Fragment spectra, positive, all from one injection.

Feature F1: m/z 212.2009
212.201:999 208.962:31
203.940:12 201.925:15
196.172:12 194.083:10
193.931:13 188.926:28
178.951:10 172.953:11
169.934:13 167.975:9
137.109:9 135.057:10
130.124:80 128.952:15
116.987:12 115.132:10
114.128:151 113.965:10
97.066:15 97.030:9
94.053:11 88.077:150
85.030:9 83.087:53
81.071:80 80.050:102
C13H26NO+; most likely C13H25NO as [M+H]+. No structure assigned. (p = 0.83). Retention time: 56 s.
Fragment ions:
- m/z 212.201 C13H26NO+ precursor
- m/z 130.124 C7H16NO+ (loss of C6H10)
- m/z 114.128 C7H16N+ (loss of C6H10O)
- m/z 97.066 C6H9O+
- m/z 88.077 C4H10NO+
- m/z 83.087 C6H11+
- m/z 81.071 C6H9+
- m/z 80.050 C5H6N+

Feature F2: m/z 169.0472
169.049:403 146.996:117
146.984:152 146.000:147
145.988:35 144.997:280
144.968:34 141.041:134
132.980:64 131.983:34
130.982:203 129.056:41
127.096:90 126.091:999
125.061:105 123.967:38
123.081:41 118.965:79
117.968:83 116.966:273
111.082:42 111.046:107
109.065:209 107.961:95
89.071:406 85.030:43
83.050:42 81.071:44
Best ion formula, uncertain: C6H10NaO4+. This scan alone may not settle the call. Much of the strong signal is not assigned to this ion. Retention time: 52 s.

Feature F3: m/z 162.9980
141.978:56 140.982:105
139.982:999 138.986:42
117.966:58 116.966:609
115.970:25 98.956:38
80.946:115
Likely inorganic or metal-containing ion. (p = 0.80). Retention time: 53 s.

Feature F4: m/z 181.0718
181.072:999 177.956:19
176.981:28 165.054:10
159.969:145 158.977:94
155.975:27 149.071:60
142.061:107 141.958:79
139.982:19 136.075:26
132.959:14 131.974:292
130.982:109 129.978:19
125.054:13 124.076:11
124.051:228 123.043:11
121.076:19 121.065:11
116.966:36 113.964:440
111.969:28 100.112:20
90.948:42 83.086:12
Ion formula C7H9N4O2+; adduct and structure open. Retention time: 57 s.

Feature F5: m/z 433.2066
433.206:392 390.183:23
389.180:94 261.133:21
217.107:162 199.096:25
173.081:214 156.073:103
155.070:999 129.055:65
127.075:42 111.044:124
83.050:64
Tentatively 1,4,7,14,17,20-hexaoxacyclohexacosane-8,13,21,26-tetrone, O=C1CCCCC(=O)OCCOCCOC(=O)CCCCC(=O)OCCOCCO1 (C20H32O10, [M+H]+). Class: Carboxylic acids and derivatives. (p = 0.67). Retention time: 50 s.
Fragment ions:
- m/z 433.206 C20H33O10+ precursor
- m/z 389.180 C18H29O9+ (loss of C2H4O)
- m/z 217.107 C10H17O5+
- m/z 173.081 C8H13O4+
- m/z 129.055 C6H9O3+
- m/z 127.075 C7H11O2+
- m/z 111.044 C6H7O2+
- m/z 83.050 C5H7O+
Chance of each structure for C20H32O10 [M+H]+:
- 1,4,7,14,17,20-hexaoxacyclohexacosane-8,13,21,26-tetrone, O=C1CCCCC(=O)OCCOCCOC(=O)CCCCC(=O)OCCOCCO1: 0.67
- something else: 0.33

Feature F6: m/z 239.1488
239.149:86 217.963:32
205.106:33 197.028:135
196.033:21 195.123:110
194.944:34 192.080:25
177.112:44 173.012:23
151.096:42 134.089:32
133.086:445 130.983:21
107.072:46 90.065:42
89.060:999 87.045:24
Likely pentaethylene glycol, OCCOCCOCCOCCOCCO (C10H22O6, [M+H]+). Class: Organooxygen compounds. (p = 0.88). Retention time: 53 s.
Fragment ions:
- m/z 239.149 C10H23O6+ precursor
- m/z 195.123 C8H19O5+ (loss of C2H4O)
- m/z 177.112 C8H17O4+ (piece *CCOCCOCCOCCO)
- m/z 151.096 C6H15O4+ (piece *OCCOCCOCCO)
- m/z 107.072 C4H11O3+ (piece *OCCOCCO)
- m/z 89.060 C4H9O2+ (piece *CCOCCO)
Chance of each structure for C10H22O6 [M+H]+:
- pentaethylene glycol, OCCOCCOCCOCCOCCO: 0.88
- something else: 0.12

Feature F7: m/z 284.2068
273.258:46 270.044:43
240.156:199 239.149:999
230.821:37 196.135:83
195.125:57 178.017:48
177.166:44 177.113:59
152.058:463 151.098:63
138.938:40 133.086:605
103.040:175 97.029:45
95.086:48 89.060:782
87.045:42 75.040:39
Best ion formula, uncertain: C12H30NO6+. (p = 0.58). Retention time: 42 s.
Fragment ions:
- m/z 239.149 C10H23O6+ (loss of C2H7N)
- m/z 196.135 C11H18NO2+ (loss of CH12O4)
- m/z 195.125 C8H19O5+ (loss of C4H11NO)
- m/z 103.040 C4H7O3+
- m/z 97.029 C5H5O2+
- m/z 95.086 C7H11+
- m/z 89.060 C4H9O2+
- m/z 87.045 C4H7O2+
Chance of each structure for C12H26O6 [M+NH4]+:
- 3,6,9,12,15-Pentaoxaheptadecan-1-ol, CCOCCOCCOCCOCCOCCO: 0.26
- something else: 0.74

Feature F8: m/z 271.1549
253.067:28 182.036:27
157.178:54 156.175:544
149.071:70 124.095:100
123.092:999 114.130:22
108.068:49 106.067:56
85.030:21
Best ion formula, uncertain: C15H19N4O+. (p = 0.70). Retention time: 43 s.
Fragment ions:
- m/z 149.071 C8H9N2O+
- m/z 123.092 C7H11N2+
- m/z 106.067 C7H8N+
Chance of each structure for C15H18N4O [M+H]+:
- 1,3-bis(5-amino-2-methylphenyl)urea, Cc1ccc(N)cc1NC(=O)Nc1cc(N)ccc1C: 0.45
- 1,3-bis(3-amino-4-methylphenyl)urea, Cc1ccc(NC(=O)Nc2ccc(C)c(N)c2)cc1N: 0.05
- 1,3-bis(3-amino-2-methylphenyl)urea, Cc1c(N)cccc1NC(=O)Nc1cccc(N)c1C: 0.03
- something else: 0.47

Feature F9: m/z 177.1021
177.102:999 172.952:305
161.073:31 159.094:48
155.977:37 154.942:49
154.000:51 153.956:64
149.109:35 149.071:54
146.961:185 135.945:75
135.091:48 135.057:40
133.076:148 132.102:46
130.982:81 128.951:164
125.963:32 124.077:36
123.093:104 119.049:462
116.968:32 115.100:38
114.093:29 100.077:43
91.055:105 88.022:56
Best ion formula, uncertain: C10H13N2O+. This scan alone may not settle the call. Retention time: 51 s.

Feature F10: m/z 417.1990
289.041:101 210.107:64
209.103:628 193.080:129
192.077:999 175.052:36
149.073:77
Best ion formula, uncertain: C18H25N8O4+. Another ion of the same compound would help confirm this. (p = 0.82). Retention time: 47 s.
Fragment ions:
- m/z 209.103 C9H13N4O2+
- m/z 192.077 C9H10N3O2+

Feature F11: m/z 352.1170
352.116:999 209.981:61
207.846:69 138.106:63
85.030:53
Best ion formula, uncertain: C16H19KN5O2+. Another ion of the same compound would help confirm this. Retention time: 54 s.

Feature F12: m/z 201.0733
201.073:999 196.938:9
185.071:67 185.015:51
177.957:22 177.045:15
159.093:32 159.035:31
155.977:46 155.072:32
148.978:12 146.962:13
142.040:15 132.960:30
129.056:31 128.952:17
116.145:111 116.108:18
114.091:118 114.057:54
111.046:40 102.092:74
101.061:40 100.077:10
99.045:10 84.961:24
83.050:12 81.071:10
Best ion formula, uncertain: C7H14NaO5+. The call may need more than this one scan. Retention time: 43 s.

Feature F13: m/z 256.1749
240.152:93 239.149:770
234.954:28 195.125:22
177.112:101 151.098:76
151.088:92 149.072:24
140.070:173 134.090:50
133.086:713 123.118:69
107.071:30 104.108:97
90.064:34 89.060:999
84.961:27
Likely pentaethylene glycol, OCCOCCOCCOCCOCCO (C10H22O6, [M+NH4]+). Class: Organooxygen compounds. (p = 0.89). Retention time: 57 s.
Fragment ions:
- m/z 239.149 C10H23O6+ (loss of NH3)
- m/z 177.112 C8H17O4+ (piece *CCOCCOCCOCCO)
- m/z 123.118 C9H15+
- m/z 89.060 C4H9O2+ (piece *CCOCCO)
Chance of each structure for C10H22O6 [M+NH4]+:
- pentaethylene glycol, OCCOCCOCCOCCOCCO: 0.89
- something else: 0.11

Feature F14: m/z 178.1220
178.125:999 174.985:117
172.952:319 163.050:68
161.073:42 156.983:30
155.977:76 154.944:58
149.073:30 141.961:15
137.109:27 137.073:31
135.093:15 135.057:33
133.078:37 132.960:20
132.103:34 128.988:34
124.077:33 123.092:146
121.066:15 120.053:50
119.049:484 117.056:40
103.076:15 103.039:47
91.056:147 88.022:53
Precursor loses C3H9N to 119.049. Fragments with one fitting formula: 123.092 C7H11N2+. Formula: undetermined. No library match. Retention time: 47 s.

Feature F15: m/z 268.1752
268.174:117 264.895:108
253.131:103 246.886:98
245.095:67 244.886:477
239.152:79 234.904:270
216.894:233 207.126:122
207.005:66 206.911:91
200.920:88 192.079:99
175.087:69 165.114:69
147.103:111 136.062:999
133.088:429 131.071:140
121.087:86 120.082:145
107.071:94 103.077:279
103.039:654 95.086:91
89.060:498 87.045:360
Best ion formula, uncertain: C11H26NO6+. (p = 0.51). Retention time: 57 s.
Fragment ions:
- m/z 268.174 C11H26NO6+ precursor
- m/z 165.114 C7H17O4+
- m/z 147.103 C7H15O3+
- m/z 136.062 C4H10NO4+
- m/z 131.071 C6H11O3+
- m/z 121.087 C5H13O3+
- m/z 120.082 C8H10N+
- m/z 107.071 C4H11O3+
- m/z 103.077 C5H11O2+
- m/z 103.039 C4H7O3+
- m/z 95.086 C7H11+
- m/z 89.060 C4H9O2+
- m/z 87.045 C4H7O2+

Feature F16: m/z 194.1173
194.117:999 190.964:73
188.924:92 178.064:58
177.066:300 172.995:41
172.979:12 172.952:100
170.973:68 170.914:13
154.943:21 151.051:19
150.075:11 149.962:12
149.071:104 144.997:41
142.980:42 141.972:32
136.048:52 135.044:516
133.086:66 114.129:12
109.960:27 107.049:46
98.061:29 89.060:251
Ion formula C11H16NO2+; adduct and structure open. Retention time: 55 s.

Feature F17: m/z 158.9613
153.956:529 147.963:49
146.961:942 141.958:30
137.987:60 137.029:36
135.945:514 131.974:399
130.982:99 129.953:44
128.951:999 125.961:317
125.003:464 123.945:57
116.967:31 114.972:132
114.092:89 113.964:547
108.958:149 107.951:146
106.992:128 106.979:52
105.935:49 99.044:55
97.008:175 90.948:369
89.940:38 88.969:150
Likely inorganic or metal-containing ion. (p = 0.80). Retention time: 43 s.

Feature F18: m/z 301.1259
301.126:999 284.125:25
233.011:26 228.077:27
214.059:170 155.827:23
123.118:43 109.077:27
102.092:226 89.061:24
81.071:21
C13H18N4NaO3+; most likely C13H18N4O3 as [M+Na]+. No structure assigned. Another ion of the same compound would help confirm this. (p = 0.71). Retention time: 56 s.
Fragment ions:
- m/z 301.126 C13H18N4NaO3+ precursor
- m/z 228.077 C12H10N3O2+ (loss of CH8NNaO)
- m/z 214.059 C9H9N3NaO2+ (loss of C4H9NO)
- m/z 123.118 C9H15+
- m/z 109.077 C6H9N2+
- m/z 102.092 C5H12NO+
- m/z 81.071 C6H9+

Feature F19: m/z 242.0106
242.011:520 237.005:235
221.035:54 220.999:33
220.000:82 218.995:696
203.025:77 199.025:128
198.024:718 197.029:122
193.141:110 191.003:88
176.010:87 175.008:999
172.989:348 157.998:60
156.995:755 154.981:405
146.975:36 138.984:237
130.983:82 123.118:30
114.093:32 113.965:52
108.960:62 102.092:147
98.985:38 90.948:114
Reads as iron adduct ion (FeC8H12NO4+). (p = 0.91). Retention time: 45 s.

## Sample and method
Sample origin: Homo sapiens
MS platform: Q Exactive
Preparation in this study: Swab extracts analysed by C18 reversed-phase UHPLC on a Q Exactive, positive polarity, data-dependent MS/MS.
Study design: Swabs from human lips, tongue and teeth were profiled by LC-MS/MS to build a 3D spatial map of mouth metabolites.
Method: C18 RP-UHPLC, Q Exactive, positive mode
Material: mouth swab
Study: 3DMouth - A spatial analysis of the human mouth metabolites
